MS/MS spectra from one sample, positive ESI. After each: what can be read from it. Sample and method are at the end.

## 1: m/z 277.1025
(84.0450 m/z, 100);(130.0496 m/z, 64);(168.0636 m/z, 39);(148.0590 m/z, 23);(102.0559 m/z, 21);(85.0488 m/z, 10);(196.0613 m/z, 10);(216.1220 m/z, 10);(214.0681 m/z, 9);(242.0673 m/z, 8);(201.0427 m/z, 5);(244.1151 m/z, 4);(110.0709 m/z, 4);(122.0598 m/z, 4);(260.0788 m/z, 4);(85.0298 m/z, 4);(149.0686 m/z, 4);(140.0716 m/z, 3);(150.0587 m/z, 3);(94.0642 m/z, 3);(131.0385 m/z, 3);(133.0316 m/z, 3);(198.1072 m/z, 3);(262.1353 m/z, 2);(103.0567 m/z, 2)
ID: [M+H]+ of C10H16N2O7; a weak lead is .gamma.-Glutamyl-L-glutamic Acid, NC(CCC(=O)NC(CCC(=O)O)C(=O)O)C(=O)O or something close to it. A better scan would help confirm this. tR 0.3 min.
Peak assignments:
- m/z 84.0450 C4H6NO+ (loss of C6H11NO6)
- m/z 130.0496 C5H8NO3+ (loss of C5H9NO4)
Structure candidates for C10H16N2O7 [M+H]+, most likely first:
- .gamma.-Glutamyl-L-glutamic Acid, NC(CCC(=O)NC(CCC(=O)O)C(=O)O)C(=O)O (0.20)
- 2-[(4-amino-1-carboxy-4-oxobutyl)amino]pentanedioic acid, NC(=O)CCC(NC(CCC(=O)O)C(=O)O)C(=O)O (0.09)
- other (0.71)

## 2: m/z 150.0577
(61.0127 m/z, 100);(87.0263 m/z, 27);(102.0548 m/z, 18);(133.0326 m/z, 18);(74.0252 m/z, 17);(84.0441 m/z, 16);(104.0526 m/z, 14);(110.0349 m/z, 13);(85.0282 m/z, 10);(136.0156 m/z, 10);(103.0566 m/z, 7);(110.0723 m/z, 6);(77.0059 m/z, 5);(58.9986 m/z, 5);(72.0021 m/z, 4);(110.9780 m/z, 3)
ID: The ion is C5H12NO2S+. Much of the strong signal is not assigned to this ion. tR 0.3 min.

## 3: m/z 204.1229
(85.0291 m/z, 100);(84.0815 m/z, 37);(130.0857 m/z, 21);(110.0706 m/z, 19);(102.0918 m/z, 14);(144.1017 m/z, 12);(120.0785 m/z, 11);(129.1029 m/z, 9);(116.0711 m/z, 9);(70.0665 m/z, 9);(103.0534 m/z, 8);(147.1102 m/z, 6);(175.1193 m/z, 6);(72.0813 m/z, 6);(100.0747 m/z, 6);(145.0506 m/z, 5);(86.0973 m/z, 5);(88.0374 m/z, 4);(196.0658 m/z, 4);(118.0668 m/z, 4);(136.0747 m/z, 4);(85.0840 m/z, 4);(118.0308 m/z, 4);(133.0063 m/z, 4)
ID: The ion is C9H18NO4+. A better scan would help confirm this. tR 0.3 min.
Peak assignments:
- m/z 72.0813 C4H10N+ (loss of C5H8O4)
- m/z 84.0815 C5H10N+ (loss of C4H8O4)
- m/z 85.0291 C4H5O2+ (loss of C5H13NO2)
- m/z 100.0747 C5H10NO+ (loss of C4H8O3)
- m/z 102.0918 C5H12NO+ (loss of C4H6O3)
- m/z 103.0534 C8H7+ (loss of CH11NO4)
- m/z 116.0711 C5H10NO2+ (loss of C4H8O2)
- m/z 130.0857 C6H12NO2+ (loss of C3H6O2)
- m/z 136.0747 C8H10NO+ (loss of CH8O3)
- m/z 144.1017 C7H14NO2+ (loss of C2H4O2)

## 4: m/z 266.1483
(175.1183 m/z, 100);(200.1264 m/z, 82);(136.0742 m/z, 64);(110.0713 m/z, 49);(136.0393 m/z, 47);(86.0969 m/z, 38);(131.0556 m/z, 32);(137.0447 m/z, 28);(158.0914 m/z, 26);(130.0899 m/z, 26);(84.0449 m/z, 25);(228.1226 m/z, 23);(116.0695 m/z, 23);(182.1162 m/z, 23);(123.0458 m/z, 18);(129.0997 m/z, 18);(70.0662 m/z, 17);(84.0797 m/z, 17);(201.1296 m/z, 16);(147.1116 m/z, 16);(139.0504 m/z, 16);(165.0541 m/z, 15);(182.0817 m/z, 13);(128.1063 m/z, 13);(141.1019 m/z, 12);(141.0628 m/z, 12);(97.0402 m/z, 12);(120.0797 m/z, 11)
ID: Small ions: 141.1019 C7H13N2O+, 139.0504 C6H7N2O2+, 128.1063 C7H14NO+, 110.0713 C5H8N3+. Commonly read as 110.0713 (histidine immonium), though other structures fit. tR 0.4 min.

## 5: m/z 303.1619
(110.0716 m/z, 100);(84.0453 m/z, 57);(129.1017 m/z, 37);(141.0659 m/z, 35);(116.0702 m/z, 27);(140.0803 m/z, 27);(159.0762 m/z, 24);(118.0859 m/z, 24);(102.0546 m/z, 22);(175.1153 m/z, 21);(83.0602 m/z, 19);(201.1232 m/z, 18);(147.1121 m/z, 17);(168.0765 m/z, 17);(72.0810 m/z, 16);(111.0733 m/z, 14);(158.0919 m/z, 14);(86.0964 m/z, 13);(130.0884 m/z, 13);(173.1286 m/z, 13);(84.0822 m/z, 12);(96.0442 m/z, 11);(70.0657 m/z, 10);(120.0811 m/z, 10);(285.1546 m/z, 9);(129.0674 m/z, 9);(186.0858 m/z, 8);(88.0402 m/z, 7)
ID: Small ions: 147.1121 C6H15N2O2+, 129.1017 C6H13N2O+, 118.0859 C5H12NO2+, 116.0702 C5H10NO2+, 102.0546 C4H8NO2+, 96.0442 C5H6NO+, 86.0964 C5H12N+, 83.0602 C4H7N2+, 72.0810 C4H10N+. tR 0.4 min.

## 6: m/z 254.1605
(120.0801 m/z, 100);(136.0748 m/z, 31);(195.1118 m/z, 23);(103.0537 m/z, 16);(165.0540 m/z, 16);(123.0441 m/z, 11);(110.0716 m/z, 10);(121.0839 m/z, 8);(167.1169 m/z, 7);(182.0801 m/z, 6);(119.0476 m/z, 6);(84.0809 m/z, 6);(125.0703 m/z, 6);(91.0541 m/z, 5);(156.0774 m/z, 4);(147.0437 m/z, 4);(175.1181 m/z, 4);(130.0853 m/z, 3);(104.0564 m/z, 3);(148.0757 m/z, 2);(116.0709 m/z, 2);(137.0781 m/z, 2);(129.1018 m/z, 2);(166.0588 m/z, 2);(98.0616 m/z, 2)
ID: [M+H]+ of C11H19N5O2; a weak lead is Verpacamide A, NC(N)=NCCCC1NC(=O)C2CCCN2C1=O or something close to it. A better scan would help confirm this. tR 0.4 min.
Peak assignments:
- m/z 84.0809 C5H10N+ (loss of C6H10N4O2)
- m/z 91.0541 C7H7+ (loss of C4H13N5O2)
- m/z 103.0537 C8H7+ (loss of C3H13N5O2)
- m/z 110.0716 C5H8N3+ (loss of C6H12N2O2)
- m/z 123.0441 C7H7O2+ (loss of C4H13N5)
- m/z 125.0703 C6H9N2O+ (loss of C5H11N3O)
- m/z 136.0748 C8H10NO+ (loss of C3H10N4O)
- m/z 156.0774 C6H10N3O2+ (loss of C5H10N2)
- m/z 167.1169 C9H15N2O+ (loss of C2H5N3O)
- m/z 175.1181 C6H15N4O2+ (loss of C5H5N)
- m/z 195.1118 C10H15N2O2+ (loss of CH5N3)
Structure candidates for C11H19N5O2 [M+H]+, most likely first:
- Verpacamide A, NC(N)=NCCCC1NC(=O)C2CCCN2C1=O (0.53)
- other (0.47)

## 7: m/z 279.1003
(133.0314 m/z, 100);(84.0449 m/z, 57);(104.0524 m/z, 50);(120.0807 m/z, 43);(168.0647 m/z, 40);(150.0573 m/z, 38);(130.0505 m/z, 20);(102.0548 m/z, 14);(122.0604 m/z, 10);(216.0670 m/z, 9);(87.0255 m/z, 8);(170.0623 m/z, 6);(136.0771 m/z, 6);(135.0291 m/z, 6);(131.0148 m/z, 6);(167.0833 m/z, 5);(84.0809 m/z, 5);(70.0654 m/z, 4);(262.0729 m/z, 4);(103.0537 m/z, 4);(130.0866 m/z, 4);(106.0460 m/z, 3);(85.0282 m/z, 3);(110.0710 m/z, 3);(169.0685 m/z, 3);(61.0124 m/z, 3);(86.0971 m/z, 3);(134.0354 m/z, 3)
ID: Likely gamma-Glutamylmethionine, CSCCC(NC(=O)CCC(N)C(=O)O)C(=O)O (C10H18N2O5S, [M+H]+). Class: Carboxylic acids and derivatives. tR 0.5 min.
Peak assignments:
- m/z 70.0654 C4H8N+
- m/z 84.0449 C4H6NO+ (loss of C6H13NO4S)
- m/z 84.0809 C5H10N+ (loss of C5H9NO5S)
- m/z 87.0255 C4H7S+ (loss of C6H12N2O5)
- m/z 102.0548 C4H8NO2+ from *CCC(N)C(=O)O
- m/z 103.0537 C8H7+ (loss of C2H12N2O5S)
- m/z 104.0524 C4H10NS+ (loss of C6H9NO5)
- m/z 122.0604 C7H8NO+ (loss of C3H11NO4S)
- m/z 130.0505 C5H8NO3+ from *C(=O)CCC(N)C(=O)O
- m/z 133.0314 C5H9O2S+ from *C(CCSC)C(=O)O
- m/z 135.0291 C4H7O5+ (loss of C6H12N2S)
- m/z 150.0573 C5H12NO2S+ from *NC(CCSC)C(=O)O
- m/z 168.0647 C8H10NO3+ (loss of C2H9NO2S)
- m/z 170.0623 C8H12NOS+ (loss of C2H7NO4)
- m/z 262.0729 C10H16NO5S+ (loss of NH3)
Structure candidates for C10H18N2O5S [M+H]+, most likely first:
- gamma-Glutamylmethionine, CSCCC(NC(=O)CCC(N)C(=O)O)C(=O)O (0.78)
- other (0.22)

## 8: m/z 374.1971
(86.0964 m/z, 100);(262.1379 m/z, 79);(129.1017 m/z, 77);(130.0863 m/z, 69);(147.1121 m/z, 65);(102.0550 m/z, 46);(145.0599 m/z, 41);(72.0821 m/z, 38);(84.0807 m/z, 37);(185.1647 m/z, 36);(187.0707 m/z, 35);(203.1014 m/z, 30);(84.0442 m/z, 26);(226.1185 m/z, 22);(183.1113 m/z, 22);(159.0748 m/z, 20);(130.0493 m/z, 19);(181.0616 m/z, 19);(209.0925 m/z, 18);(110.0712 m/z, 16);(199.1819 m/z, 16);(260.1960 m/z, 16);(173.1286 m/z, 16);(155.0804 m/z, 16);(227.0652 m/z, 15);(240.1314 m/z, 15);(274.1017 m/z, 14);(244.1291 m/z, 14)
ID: Small ions: 173.1286 C8H17N2O2+, 147.1121 C6H15N2O2+, 145.0599 C5H9N2O3+, 130.0863 C6H12NO2+, 130.0493 C5H8NO3+, 129.1017 C6H13N2O+, 110.0712 C5H8N3+, 102.0550 C4H8NO2+, 86.0964 C5H12N+, 84.0807 C5H10N+, 84.0442 C4H6NO+. Commonly read as 110.0712 (histidine immonium), 86.0964 (leucine or isoleucine immonium), 84.0807 (lysine or pipecolate immonium), though other structures fit. tR 0.5 min.

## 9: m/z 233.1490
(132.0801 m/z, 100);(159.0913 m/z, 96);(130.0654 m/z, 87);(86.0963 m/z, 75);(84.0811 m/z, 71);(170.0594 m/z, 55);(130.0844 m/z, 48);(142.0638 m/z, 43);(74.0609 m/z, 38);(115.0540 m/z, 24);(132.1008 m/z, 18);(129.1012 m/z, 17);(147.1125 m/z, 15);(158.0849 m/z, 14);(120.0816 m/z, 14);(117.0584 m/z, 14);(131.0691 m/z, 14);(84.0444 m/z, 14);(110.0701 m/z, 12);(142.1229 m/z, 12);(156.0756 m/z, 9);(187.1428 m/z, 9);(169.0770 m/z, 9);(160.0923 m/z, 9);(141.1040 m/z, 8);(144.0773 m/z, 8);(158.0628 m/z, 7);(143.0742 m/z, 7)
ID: Likely formula C10H20N2O4 ([M+H]+, ion C10H21N2O4+). A better scan would help confirm this. tR 0.6 min.
Peak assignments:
- m/z 84.0444 C4H6NO+ (loss of C6H15NO3)
- m/z 84.0811 C5H10N+ (loss of C5H11NO4)
- m/z 86.0963 C5H12N+ (loss of C5H9NO4)
- m/z 115.0540 C9H7+ (loss of CH14N2O4)
- m/z 129.1012 C6H13N2O+ (loss of C4H8O3)
- m/z 130.0654 C9H8N+ (loss of CH13NO4)
- m/z 132.0801 C9H10N+ (loss of CH11NO4)
- m/z 132.1008 C6H14NO2+ (loss of C4H7NO2)
- m/z 142.1229 C8H16NO+ (loss of C2H5NO3)
- m/z 147.1125 C6H15N2O2+ (loss of C4H6O2)
- m/z 187.1428 C9H19N2O2+ (loss of CH2O2)

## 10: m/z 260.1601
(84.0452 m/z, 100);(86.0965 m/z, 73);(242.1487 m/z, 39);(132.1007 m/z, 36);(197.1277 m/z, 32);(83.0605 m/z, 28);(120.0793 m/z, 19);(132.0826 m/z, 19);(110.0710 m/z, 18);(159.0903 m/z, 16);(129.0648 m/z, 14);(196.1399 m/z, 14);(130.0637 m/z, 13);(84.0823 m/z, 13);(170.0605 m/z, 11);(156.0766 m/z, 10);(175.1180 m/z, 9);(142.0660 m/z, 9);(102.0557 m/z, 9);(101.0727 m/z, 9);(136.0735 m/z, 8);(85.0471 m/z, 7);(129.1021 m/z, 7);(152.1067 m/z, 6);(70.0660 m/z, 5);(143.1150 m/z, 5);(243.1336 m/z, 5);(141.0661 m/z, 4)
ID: Likely formula C11H21N3O4 ([M+H]+, ion C11H22N3O4+). Class: Carboxylic acids and derivatives. A better scan would help confirm this. tR 0.6 min.
Peak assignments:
- m/z 70.0660 C4H8N+ (loss of C7H14N2O4)
- m/z 83.0605 C4H7N2+ (loss of C7H15NO4)
- m/z 86.0965 C5H12N+ (loss of C6H10N2O4)
- m/z 102.0557 C4H8NO2+ (loss of C7H14N2O2)
- m/z 110.0710 C5H8N3+ (loss of C6H14O4)
- m/z 129.0648 C5H9N2O2+ (loss of C6H13NO2)
- m/z 129.1021 C6H13N2O+ (loss of C5H9NO3)
- m/z 132.1007 C6H14NO2+ (loss of C5H8N2O2)
- m/z 141.0661 C6H9N2O2+ (loss of C5H13NO2)
- m/z 152.1067 C9H14NO+ (loss of C2H8N2O3)
- m/z 156.0766 C6H10N3O2+ (loss of C5H12O2)
- m/z 159.0903 C10H11N2+ (loss of CH11NO4)
- m/z 197.1277 C10H17N2O2+ (loss of CH5NO2)
- m/z 242.1487 C11H20N3O3+ (loss of H2O)
- m/z 243.1336 C11H19N2O4+ (loss of NH3)
Structure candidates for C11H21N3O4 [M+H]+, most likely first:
- Gln-Ile, CCC(C)C(NC(=O)C(N)CCC(N)=O)C(=O)O (0.08)
- Gln-Leu, CC(C)CC(NC(=O)C(N)CCC(N)=O)C(=O)O (0.05)
- other (0.87)

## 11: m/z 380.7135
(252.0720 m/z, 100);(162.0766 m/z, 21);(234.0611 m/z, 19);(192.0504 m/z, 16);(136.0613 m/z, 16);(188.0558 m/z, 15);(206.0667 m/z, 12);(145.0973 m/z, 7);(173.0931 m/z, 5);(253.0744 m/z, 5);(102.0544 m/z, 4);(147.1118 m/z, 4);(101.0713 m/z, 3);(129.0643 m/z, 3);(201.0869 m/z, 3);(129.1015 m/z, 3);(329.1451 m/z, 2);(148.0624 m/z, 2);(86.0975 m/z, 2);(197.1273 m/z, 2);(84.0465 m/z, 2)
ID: Small ions: 145.0973 C6H13N2O2+, 136.0613 C5H6N5+. Commonly read as 136.0613 (protonated adenine), though other structures fit. tR 0.7 min.

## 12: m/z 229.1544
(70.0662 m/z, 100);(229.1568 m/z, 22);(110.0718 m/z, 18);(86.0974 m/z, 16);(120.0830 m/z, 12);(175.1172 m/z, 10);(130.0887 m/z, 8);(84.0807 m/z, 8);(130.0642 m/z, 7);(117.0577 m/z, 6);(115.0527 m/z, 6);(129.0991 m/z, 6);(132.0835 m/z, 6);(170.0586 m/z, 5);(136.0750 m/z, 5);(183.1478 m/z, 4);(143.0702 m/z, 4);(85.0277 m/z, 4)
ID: Likely formula C11H20N2O3 ([M+H]+, ion C11H21N2O3+). tR 0.7 min.

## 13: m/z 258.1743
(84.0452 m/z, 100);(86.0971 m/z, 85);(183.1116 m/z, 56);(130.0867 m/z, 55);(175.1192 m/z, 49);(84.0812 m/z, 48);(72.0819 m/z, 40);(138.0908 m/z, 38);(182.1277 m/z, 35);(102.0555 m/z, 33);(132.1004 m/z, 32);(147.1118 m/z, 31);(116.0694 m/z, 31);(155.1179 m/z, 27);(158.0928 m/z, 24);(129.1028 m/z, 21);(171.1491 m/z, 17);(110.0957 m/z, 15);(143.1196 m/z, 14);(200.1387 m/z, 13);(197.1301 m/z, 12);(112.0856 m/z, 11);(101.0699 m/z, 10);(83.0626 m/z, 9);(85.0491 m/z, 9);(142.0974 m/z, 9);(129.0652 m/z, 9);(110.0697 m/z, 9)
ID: Small ions: 110.0957 C7H12N+. tR 0.7 min.

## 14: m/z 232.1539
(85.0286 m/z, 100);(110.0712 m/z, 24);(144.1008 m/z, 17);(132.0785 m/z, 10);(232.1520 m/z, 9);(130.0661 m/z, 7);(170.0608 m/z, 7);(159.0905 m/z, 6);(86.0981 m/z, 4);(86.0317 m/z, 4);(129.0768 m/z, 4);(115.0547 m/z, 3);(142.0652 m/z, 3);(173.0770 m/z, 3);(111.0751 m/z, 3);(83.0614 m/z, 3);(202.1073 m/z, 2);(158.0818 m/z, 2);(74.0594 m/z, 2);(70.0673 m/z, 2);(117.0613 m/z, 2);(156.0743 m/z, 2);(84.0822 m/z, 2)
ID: Best ion formula, uncertain: C11H22NO4+. tR 0.7 min.
Peak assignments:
- m/z 85.0286 C4H5O2+ (loss of C7H17NO2)
- m/z 144.1008 C7H14NO2+ (loss of C4H8O2)
- m/z 232.1520 C11H22NO4+ (precursor)

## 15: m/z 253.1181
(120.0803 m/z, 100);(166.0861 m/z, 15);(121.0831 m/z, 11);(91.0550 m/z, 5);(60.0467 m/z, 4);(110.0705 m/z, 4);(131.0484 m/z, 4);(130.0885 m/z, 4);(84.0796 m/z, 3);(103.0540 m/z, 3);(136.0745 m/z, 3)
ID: [M+H]+ of C12H16N2O4; a weak lead is Ser-phe, NC(CO)C(=O)NC(Cc1ccccc1)C(=O)O or something close to it. tR 0.9 min.
Peak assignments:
- m/z 91.0550 C7H7+ (loss of C5H10N2O4)
- m/z 131.0484 C9H7O+ (loss of C3H10N2O3)
- m/z 166.0861 C9H12NO2+ (loss of C3H5NO2)
Structure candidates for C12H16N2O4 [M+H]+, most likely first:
- Ser-phe, NC(CO)C(=O)NC(Cc1ccccc1)C(=O)O (0.67)
- other (0.33)

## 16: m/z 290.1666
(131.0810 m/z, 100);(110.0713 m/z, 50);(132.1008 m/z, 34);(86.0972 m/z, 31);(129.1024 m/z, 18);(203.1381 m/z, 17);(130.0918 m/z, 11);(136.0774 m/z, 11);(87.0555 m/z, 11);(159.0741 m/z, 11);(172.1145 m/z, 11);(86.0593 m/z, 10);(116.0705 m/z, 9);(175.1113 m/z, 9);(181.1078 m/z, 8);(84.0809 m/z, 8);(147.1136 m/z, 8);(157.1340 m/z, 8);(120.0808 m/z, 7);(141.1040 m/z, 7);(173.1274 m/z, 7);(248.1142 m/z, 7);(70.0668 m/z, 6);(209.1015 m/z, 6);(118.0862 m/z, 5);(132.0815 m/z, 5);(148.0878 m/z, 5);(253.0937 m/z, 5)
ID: Small ions: 129.1024 C6H13N2O+, 118.0862 C5H12NO2+, 110.0713 C5H8N3+, 87.0555 C3H7N2O+, 86.0593 C4H8NO+, 84.0809 C5H10N+. Commonly read as 110.0713 (histidine immonium), though other structures fit. tR 0.9 min.

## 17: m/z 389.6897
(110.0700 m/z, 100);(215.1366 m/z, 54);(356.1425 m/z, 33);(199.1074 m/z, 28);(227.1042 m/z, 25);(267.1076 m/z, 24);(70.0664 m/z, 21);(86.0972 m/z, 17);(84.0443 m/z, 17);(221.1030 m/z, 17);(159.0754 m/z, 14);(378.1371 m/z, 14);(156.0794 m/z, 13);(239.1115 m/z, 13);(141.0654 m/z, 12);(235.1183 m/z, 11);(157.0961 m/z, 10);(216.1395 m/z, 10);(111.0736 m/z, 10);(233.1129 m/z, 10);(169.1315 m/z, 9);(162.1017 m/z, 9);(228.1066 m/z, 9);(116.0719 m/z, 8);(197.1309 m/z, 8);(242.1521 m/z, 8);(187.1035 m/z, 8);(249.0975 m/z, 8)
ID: Small ions: 162.1017 C9H12N3+, 141.0654 C6H9N2O2+, 84.0443 C4H6NO+. Commonly read as 84.0443 (glutamate or glutamine fragment), though other structures fit. tR 0.9 min.

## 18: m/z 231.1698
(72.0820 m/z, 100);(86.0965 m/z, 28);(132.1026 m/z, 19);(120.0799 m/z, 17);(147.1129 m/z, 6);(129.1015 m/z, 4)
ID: The ion is C11H23N2O3+. A better scan would help confirm this. tR 0.9 min.

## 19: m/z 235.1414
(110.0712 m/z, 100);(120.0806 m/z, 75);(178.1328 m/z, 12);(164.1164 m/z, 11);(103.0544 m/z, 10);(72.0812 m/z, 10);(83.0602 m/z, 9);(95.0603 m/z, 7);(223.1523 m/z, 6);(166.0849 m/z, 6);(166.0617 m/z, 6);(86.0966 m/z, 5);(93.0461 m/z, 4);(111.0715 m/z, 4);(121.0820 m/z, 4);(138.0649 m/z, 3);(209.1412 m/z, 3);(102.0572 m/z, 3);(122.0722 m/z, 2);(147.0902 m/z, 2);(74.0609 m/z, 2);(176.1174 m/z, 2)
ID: Small ions: 95.0603 C5H7N2+, 83.0602 C4H7N2+. tR 1.0 min.

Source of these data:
Sample origin: Mus musculus
MS platform: impact
Study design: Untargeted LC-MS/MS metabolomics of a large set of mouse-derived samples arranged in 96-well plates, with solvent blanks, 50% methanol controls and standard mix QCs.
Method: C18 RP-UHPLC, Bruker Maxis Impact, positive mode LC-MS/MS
Keywords: GNPS, Metabolomics, mus musculus
